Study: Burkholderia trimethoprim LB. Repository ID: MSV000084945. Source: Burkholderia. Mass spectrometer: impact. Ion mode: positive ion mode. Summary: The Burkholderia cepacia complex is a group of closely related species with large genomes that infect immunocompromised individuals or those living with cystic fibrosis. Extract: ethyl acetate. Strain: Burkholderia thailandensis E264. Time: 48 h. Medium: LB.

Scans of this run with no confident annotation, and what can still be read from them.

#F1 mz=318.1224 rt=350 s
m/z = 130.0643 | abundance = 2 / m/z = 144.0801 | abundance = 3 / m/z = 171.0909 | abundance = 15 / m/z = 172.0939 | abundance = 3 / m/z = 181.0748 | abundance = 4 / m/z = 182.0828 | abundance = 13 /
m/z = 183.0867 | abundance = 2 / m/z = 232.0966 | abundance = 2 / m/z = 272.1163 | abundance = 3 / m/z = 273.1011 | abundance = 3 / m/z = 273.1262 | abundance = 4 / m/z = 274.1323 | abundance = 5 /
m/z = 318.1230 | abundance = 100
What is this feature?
Ion formula probably C19H16N3O2+. Confidence 0.75.
Peak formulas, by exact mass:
318.1230 = precursor
274.1323 = C18H16N3+ (loss of CO2)
273.1262 = C18H15N3+•
273.1011 = C18H13N2O+ (loss of CH3NO)
272.1163 = C18H14N3+ (loss of CH2O2)
232.0966 = C16H12N2+•
182.0828 = C12H10N2+•
181.0748 = C12H9N2+
171.0909 = C11H11N2+
144.0801 = C10H10N+
130.0643 = C9H8N+

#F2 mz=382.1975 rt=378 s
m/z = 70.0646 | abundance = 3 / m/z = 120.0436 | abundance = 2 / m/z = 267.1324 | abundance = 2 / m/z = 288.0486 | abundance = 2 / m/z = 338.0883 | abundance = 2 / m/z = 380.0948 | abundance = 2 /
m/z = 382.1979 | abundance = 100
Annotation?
Ion C21H29NNaO4+, likely [M+Na]+ of C21H29NO4; structure open. Another ion of the same compound would help confirm this. Confidence 0.78.
Peak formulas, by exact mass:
382.1979 = precursor
267.1324 = C16H20NaO2+
120.0436 = C7H6NO+
70.0646 = C4H8N+

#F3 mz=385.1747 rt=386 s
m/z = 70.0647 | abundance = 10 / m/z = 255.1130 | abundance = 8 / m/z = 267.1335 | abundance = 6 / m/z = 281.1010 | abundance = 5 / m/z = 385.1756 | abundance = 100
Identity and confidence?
Ion formula probably C21H25N2O5+. Confidence 0.59.
Peak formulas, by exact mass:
385.1756 = precursor
281.1010 = C17H15NO3+•
267.1335 = C13H19N2O4+
255.1130 = C15H15N2O2+
70.0647 = C4H8N+

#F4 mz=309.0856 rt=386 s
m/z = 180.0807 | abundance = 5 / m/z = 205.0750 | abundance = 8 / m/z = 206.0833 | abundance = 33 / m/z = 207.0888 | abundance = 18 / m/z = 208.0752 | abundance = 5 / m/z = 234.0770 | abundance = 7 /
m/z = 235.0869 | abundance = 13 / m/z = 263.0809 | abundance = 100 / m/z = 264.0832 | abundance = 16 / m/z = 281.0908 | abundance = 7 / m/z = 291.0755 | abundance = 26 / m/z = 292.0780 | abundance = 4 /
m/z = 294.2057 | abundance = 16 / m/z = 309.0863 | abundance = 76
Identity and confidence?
[M+H]+ of C17H12N2O4, probably Flazin, O=C(O)c1cc2c([nH]c3ccccc32)c(-c2ccc(CO)o2)n1. Confidence 0.80.
Structure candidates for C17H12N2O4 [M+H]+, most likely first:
Flazin, O=C(O)c1cc2c([nH]c3ccccc32)c(-c2ccc(CO)o2)n1, p=0.80
something else, p=0.20
Peak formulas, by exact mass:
309.0863 = precursor
291.0755 = C17H11N2O3+ (loss of H2O)
281.0908 = C16H13N2O3+ (loss of CO)
263.0809 = C16H11N2O2+ (loss of CH2O2)
235.0869 = C15H11N2O+ (loss of C2H2O3)
208.0752 = C14H10NO+
207.0888 = C14H11N2+
206.0833 = C14H10N2+•
205.0750 = C14H9N2+
180.0807 = C13H10N+

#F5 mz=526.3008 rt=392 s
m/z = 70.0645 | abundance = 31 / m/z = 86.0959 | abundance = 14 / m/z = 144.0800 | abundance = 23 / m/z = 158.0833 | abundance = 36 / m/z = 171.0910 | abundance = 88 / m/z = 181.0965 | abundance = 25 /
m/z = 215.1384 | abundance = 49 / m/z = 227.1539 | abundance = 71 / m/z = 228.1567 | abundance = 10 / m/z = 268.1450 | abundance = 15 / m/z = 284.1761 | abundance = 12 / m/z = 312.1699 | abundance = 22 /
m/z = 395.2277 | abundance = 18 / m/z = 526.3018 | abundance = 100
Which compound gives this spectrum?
Ion formula probably C28H40N5O5+. Confidence 0.66.
Structure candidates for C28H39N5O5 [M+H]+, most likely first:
CC(C)CC1NC(C(=O)NCC(=O)N2CCCC2C(=O)NC(C(=O)O)C(C)C)Cc2c[nH]c3cccc1c23 (in silico), p=0.11
something else, p=0.89
Peak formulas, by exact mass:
526.3018 = precursor
312.1699 = C18H22N3O2+
268.1450 = C18H20O2+•
227.1539 = C15H19N2+
215.1384 = C10H19N2O3+
181.0965 = C9H13N2O2+
171.0910 = C11H11N2+
158.0833 = C10H10N2+•
144.0800 = C10H10N+
86.0959 = C5H12N+
70.0645 = C4H8N+

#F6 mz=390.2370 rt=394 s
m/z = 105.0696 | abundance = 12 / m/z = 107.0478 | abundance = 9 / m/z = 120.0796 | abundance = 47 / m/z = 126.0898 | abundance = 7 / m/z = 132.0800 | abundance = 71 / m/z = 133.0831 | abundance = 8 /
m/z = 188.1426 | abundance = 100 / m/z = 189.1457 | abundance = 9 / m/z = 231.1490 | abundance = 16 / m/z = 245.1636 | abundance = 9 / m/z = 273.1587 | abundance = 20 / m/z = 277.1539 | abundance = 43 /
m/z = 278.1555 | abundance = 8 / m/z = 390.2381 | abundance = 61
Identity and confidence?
Ion formula probably C21H32N3O4+. Confidence 0.78.
Peak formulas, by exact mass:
390.2381 = precursor
277.1539 = C15H21N2O3+
273.1587 = C16H21N2O2+
245.1636 = C15H21N2O+
231.1490 = C14H19N2O+
188.1426 = C13H18N+
132.0800 = C9H10N+
126.0898 = C7H12NO+
120.0796 = C8H10N+
107.0478 = C7H7O+
105.0696 = C8H9+

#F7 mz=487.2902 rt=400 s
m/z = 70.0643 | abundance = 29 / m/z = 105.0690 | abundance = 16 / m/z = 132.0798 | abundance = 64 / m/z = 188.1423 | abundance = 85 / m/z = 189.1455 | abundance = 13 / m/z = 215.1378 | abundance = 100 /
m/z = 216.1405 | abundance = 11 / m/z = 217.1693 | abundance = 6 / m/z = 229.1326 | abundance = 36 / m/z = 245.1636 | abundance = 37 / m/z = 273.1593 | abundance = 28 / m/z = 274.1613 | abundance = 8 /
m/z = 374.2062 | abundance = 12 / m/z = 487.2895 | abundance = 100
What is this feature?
Ion C26H39N4O5+, likely [M+H]+ of C26H38N4O5; structure open. Confidence 0.76.
Peak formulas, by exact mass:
487.2895 = precursor
374.2062 = C20H28N3O4+
273.1593 = C16H21N2O2+
245.1636 = C15H21N2O+
229.1326 = C14H17N2O+
217.1693 = C14H21N2+
215.1378 = C10H19N2O3+
188.1423 = C13H18N+
132.0798 = C9H10N+
105.0690 = C8H9+
70.0643 = C4H8N+

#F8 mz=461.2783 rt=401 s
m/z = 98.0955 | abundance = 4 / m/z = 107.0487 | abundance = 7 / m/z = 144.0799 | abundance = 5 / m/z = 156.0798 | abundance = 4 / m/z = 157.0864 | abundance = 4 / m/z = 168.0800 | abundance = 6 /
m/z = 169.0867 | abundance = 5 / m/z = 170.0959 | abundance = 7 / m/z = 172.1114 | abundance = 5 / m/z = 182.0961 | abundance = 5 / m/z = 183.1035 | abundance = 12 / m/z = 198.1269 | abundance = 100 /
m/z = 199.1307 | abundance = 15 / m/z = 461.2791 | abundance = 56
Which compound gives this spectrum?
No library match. Ranked ion formulas (unconfirmed): C29H37N2O3+ (score 0.31, explains 100%). Fragments with one fitting formula: 172.1114 C12H14N+, 170.0959 C12H12N+.

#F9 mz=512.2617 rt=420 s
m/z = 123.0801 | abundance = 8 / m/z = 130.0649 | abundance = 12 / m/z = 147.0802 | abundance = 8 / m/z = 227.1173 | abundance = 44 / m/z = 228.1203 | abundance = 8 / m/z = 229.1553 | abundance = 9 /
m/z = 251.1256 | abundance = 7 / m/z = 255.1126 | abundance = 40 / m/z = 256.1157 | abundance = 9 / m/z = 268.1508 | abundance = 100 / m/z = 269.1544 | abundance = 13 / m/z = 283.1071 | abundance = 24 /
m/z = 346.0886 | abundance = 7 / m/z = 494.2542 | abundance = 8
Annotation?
Ion formula probably C24H43KNO8+. Another ion of the same compound would help confirm this. Confidence 0.54.
Peak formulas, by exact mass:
346.0886 = C12H21KNO8+
255.1126 = C15H20KO+
251.1256 = C14H19O4+
227.1173 = C14H20K+
147.0802 = C10H11O+
130.0649 = C9H8N+
123.0801 = C8H11O+

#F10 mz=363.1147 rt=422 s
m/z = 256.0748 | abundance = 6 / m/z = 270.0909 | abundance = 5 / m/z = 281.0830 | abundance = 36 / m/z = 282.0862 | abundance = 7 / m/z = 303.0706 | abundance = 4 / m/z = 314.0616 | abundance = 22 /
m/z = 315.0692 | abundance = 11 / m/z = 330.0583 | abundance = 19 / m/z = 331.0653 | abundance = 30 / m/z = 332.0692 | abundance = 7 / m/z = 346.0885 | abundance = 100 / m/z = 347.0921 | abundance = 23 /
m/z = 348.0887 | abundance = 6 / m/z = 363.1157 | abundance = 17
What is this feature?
Ion formula probably C21H19N2O2S+. Confidence 0.64.
Peak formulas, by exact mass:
363.1157 = precursor
346.0885 = C21H16NO2S+ (loss of NH3)
331.0653 = C20H13NO2S+•
315.0692 = C20H13NOS+•
314.0616 = C20H12NOS+ (loss of CH7NO)
281.0830 = C20H11NO+•
270.0909 = C19H12NO+ (loss of C2H7NOS)
256.0748 = C18H10NO+

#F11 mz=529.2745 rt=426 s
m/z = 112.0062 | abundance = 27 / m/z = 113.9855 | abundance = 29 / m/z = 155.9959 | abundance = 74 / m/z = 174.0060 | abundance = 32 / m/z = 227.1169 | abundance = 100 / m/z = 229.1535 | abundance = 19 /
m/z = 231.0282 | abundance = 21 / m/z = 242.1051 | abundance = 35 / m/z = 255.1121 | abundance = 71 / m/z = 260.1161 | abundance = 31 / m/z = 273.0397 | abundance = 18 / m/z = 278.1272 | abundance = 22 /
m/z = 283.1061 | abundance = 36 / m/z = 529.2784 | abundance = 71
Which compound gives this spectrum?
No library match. No formula scored well.

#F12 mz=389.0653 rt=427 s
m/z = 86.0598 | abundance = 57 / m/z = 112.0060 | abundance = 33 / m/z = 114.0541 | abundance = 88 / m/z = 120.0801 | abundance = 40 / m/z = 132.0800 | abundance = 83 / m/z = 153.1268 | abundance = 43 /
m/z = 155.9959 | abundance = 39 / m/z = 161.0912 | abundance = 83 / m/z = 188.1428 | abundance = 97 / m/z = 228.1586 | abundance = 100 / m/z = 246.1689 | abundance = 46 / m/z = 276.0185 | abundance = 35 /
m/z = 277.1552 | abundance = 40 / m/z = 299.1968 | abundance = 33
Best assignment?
Ion C16H19Cl2N2O5+, likely [M+H]+ of C16H18Cl2N2O5; structure open. This scan alone may not settle the call. Confidence 0.71.
Peak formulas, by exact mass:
276.0185 = C11H12Cl2NO3+
188.1428 = C13H18N+
161.0912 = C6H13N2O3+
155.9959 = C4H8Cl2NO+
153.1268 = C10H17O+
132.0800 = C9H10N+
120.0801 = C8H10N+
114.0541 = C5H8NO2+
112.0060 = C6H5Cl+•
86.0598 = C4H8NO+

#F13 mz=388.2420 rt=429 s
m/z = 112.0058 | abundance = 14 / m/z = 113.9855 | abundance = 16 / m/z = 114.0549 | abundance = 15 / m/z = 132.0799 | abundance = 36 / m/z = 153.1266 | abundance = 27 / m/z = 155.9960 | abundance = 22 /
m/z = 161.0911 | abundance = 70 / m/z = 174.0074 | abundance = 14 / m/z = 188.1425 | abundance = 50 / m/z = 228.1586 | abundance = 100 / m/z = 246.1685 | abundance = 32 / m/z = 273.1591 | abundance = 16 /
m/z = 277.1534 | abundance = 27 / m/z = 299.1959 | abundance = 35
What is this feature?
Ion C18H34N3O6+, likely [M+H]+ of C18H33N3O6; structure open. Confidence 0.82.
Structure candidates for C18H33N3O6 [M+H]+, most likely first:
CCCCCCCC(O)CC(=O)NCC(=O)NC(C)C(=O)NC(C)C(=O)O (in silico), p=0.19
something else, p=0.81
Peak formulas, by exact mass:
299.1959 = C15H27N2O4+ (loss of C3H7NO2)
277.1534 = C15H21N2O3+
273.1591 = C16H21N2O2+
246.1685 = C12H24NO4+
228.1586 = C12H22NO3+
188.1425 = C13H18N+
161.0911 = C6H13N2O3+
153.1266 = C10H17O+
132.0799 = C9H10N+
114.0549 = C5H8NO2+

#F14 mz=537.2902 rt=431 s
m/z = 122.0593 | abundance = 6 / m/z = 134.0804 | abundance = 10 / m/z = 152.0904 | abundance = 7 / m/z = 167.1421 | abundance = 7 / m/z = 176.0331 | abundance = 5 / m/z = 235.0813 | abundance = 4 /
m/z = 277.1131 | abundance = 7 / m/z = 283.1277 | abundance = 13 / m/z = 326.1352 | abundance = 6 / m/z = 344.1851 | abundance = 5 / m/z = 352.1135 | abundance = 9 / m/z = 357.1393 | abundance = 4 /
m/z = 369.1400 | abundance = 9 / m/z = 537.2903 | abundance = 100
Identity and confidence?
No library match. Ranked ion formulas (unconfirmed): C26H41N4O8+ (score 0.12, explains 100%). Fragments with one fitting formula: 134.0804 C5H12NO3+.

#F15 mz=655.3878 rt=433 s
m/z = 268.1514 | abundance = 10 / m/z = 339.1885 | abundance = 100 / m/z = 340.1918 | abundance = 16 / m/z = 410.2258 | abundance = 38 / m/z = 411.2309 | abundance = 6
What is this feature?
Ion formula probably C30H56N4NaO10+. This scan alone may not settle the call. Confidence 0.79.
